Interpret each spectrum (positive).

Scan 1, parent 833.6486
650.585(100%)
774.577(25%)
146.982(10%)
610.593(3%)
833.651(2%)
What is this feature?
Ion C47H91N2NaO6P+, likely [M+Na]+ of C47H91N2O6P; structure open. RT = 22.4 min.
Peak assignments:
146.982: C2H5NaO4P+
774.577: C44H82NNaO6P+ (C3H9N lost)
833.651: C47H91N2NaO6P+ (precursor)

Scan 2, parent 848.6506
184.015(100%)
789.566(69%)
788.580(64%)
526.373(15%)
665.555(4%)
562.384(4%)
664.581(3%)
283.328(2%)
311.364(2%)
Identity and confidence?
Best ion formula, uncertain: C50H91NO7P+. A better scan would help confirm this. RT = 22.8 min

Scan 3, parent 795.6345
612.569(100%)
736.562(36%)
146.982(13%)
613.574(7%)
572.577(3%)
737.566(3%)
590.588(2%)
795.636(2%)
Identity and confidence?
Ion C44H89N2NaO6P+, likely [M+Na]+ of C44H89N2O6P; structure open. Class: Sphingolipids. RT = 22.7 min.
Peak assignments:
146.982: C2H5NaO4P+
736.562: C41H80NNaO6P+ (C3H9N lost)
795.636: C44H89N2NaO6P+ (precursor)

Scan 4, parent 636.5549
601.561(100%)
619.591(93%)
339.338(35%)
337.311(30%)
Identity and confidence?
Best ion formula, uncertain: C39H74NO5+. A better scan would help confirm this. Some main peaks are unassigned, so the spectrum may be mixed. RT = 22.4 min

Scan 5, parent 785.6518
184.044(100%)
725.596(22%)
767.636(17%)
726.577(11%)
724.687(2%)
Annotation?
Probably SM 40:2;O2, C45H89N2O6P, as [M+H]+. RT = 22.6 min.
Peak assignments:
725.596: C42H82N2O5P+ (C3H8O lost)
726.577: C42H81NO6P+ (C3H9N lost)

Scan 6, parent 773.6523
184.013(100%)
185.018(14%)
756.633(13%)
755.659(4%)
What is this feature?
Ion C44H90N2O6P+, likely [M+H]+ of C44H89N2O6P; structure open. A better scan would help confirm this. RT = 22.8 min

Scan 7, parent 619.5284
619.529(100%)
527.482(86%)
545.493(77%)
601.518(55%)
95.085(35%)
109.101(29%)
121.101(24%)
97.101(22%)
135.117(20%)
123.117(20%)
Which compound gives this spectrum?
Ion C39H71O5+, likely [M+H]+ of C39H70O5; structure open. RT = 22.5 min.
Peak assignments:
95.085: C7H11+
97.101: C7H13+
109.101: C8H13+
121.101: C9H13+
123.117: C9H15+
135.117: C10H15+
527.482: C36H63O2+ (C3H8O3 lost)
545.493: C36H65O3+ (C3H6O2 lost)
601.518: C39H69O4+ (H2O lost)
619.529: C39H71O5+ (precursor)

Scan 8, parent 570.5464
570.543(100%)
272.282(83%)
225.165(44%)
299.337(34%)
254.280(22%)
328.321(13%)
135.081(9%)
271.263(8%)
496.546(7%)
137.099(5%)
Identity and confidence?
Best ion formula, uncertain: C35H72NO4+. A better scan would help confirm this. RT = 22.7 min

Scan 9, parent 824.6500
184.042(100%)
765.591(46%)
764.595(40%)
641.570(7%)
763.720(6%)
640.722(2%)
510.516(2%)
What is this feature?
Composition C48H91NO7P+; not identified further. A better scan would help confirm this. Some main peaks are unassigned, so the spectrum may be mixed. RT = 22.7 min

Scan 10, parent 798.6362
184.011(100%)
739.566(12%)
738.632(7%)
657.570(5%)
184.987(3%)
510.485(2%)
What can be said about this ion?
Best ion formula, uncertain: C46H89NO7P+. A better scan would help confirm this. Some main peaks are unassigned, so the spectrum may be mixed. RT = 22.5 min

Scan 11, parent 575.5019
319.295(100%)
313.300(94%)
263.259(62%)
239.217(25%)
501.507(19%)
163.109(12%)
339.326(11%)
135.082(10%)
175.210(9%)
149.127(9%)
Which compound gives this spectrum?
Best ion formula, uncertain: C37H67O4+. Some main peaks are unassigned, so the spectrum may be mixed. RT = 22.4 min

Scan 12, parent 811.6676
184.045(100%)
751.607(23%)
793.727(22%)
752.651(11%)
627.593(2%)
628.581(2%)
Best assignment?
Best ion formula, uncertain: C47H92N2O6P+. A better scan would help confirm this. RT = 22.6 min

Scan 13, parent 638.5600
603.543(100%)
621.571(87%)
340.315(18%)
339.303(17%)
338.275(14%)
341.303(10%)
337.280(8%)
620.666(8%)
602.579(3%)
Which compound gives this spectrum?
Best ion formula, uncertain: C39H74NO5+. The selected precursor is its M+2 isotope peak. RT = 22.5 min

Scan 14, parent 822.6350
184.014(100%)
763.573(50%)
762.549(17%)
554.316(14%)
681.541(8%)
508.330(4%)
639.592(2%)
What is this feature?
Best ion formula, uncertain: C48H89NO7P+. Class: Glycerophospholipids. A better scan would help confirm this. RT = 22.6 min

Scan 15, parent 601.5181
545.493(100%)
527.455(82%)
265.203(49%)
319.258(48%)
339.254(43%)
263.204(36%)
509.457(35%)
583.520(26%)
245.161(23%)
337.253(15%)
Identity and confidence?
Best ion formula, uncertain: C39H69O4+. A better scan would help confirm this. Some main peaks are unassigned, so the spectrum may be mixed. RT = 22.5 min

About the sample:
MS platform: LTQ Velos ETD
Study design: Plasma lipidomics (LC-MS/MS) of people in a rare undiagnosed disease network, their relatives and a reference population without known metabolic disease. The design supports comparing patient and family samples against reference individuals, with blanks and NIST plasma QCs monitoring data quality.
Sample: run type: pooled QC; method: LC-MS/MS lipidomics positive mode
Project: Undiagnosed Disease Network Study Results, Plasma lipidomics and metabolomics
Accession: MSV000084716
